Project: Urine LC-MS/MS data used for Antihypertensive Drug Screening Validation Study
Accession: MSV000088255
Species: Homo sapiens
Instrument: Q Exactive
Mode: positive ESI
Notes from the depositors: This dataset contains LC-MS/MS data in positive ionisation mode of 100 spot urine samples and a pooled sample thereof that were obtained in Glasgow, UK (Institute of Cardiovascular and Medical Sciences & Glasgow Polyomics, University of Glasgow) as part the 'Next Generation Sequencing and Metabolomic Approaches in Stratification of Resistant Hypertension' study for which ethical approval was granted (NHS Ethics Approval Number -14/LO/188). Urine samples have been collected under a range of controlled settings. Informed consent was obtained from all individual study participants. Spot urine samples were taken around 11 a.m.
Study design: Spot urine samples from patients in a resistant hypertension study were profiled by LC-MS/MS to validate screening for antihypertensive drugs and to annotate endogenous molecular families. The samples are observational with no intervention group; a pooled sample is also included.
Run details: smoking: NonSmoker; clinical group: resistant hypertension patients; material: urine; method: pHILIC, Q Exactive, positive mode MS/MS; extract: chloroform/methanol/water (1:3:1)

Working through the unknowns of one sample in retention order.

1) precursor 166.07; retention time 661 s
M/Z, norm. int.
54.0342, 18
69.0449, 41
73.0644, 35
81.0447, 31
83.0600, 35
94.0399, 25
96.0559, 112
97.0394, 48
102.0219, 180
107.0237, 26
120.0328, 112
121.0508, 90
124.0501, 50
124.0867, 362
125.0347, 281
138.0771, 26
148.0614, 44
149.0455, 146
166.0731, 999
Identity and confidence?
Fragments with one fitting formula: 149.0455 C6H5N4O+, 97.0394 C4H5N2O+, 96.0559 C4H6N3+, 83.0600 C4H7N2+, 69.0449 C3H5N2+.

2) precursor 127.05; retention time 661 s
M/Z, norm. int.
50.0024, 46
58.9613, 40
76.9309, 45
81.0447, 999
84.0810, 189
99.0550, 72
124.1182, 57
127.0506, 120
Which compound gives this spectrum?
Fragments with one fitting formula: 99.0550 C4H7N2O+, 81.0447 C4H5N2+.

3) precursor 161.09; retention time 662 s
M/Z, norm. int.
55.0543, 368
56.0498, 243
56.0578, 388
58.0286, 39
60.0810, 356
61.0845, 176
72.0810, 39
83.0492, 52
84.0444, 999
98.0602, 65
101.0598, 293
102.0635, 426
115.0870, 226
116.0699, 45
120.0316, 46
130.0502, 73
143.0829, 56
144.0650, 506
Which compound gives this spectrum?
Fragments with one fitting formula: 60.0810 C3H10N+.

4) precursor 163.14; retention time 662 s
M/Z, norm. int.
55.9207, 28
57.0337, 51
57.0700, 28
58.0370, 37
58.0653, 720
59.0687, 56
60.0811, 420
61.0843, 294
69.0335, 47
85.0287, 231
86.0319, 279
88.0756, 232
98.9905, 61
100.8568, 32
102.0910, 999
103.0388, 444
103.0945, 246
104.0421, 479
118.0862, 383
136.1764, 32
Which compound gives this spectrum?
Not annotated.

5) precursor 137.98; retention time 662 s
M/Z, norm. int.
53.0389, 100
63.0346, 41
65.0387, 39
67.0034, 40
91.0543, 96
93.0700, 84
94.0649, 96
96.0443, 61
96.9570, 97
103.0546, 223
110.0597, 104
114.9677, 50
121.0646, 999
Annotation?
No confident match or formula.

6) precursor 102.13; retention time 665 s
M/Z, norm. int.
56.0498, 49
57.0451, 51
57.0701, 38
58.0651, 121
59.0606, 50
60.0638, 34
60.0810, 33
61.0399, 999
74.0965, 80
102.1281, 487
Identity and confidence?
Not annotated.

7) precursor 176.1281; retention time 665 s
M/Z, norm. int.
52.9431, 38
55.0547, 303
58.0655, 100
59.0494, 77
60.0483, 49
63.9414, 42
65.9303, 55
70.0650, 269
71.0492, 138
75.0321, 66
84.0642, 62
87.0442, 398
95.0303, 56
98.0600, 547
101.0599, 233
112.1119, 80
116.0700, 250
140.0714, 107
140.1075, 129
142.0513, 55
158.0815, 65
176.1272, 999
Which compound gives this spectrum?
Fragments with one fitting formula: 112.1119 C7H14N+, 101.0599 C5H9O2+, 87.0442 C4H7O2+, 71.0492 C4H7O+, 70.0650 C4H8N+, 59.0494 C3H7O+, 58.0655 C3H8N+, 55.0547 C4H7+.

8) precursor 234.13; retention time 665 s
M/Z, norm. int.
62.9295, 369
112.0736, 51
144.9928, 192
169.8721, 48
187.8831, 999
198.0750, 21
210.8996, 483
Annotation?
Likely inorganic or metal-containing ion.

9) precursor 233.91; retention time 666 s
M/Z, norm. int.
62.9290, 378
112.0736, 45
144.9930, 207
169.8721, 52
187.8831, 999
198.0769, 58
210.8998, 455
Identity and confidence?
Likely inorganic or metal-containing ion.

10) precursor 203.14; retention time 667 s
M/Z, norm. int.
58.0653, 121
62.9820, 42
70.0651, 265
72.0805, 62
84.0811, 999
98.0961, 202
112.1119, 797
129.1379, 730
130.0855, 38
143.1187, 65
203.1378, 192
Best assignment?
Fragments with one fitting formula: 112.1119 C7H14N+, 98.0961 C6H12N+, 84.0811 C5H10N+, 72.0805 C4H10N+, 70.0651 C4H8N+, 58.0653 C3H8N+.

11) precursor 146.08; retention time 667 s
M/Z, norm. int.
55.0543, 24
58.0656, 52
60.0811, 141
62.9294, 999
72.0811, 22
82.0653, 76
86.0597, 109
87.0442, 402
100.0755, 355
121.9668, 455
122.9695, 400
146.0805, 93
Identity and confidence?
Fragments with one fitting formula: 100.0755 C5H10NO+, 87.0442 C4H7O2+, 86.0597 C4H8NO+, 82.0653 C5H8N+, 60.0811 C3H10N+, 58.0656 C3H8N+.

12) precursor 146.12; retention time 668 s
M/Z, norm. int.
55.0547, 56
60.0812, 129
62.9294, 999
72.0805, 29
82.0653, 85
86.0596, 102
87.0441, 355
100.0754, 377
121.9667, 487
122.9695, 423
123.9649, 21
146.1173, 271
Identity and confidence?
Fragments with one fitting formula: 55.0547 C4H7+.

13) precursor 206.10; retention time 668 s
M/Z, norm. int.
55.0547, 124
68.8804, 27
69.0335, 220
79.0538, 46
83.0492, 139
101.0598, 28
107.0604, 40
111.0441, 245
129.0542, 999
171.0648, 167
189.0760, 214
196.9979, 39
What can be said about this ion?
Fragments with one fitting formula: 129.0542 C6H9O3+, 55.0547 C4H7+.

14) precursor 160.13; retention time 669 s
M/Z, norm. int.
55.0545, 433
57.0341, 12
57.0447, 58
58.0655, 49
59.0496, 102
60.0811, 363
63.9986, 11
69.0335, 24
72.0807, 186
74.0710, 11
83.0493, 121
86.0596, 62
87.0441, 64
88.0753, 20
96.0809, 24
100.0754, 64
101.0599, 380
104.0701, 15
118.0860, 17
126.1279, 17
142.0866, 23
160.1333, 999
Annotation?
Fragments with one fitting formula: 100.0754 C5H10NO+, 86.0596 C4H8NO+.

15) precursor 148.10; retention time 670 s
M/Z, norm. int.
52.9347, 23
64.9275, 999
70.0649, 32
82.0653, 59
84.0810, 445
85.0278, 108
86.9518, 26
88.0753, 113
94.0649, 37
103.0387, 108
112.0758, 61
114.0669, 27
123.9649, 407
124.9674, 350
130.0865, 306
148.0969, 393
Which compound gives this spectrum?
Fragments with one fitting formula: 82.0653 C5H8N+.

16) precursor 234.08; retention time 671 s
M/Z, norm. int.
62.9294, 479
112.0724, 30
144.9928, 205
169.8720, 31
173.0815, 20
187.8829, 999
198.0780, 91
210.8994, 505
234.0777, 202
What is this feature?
Likely inorganic or metal-containing ion.
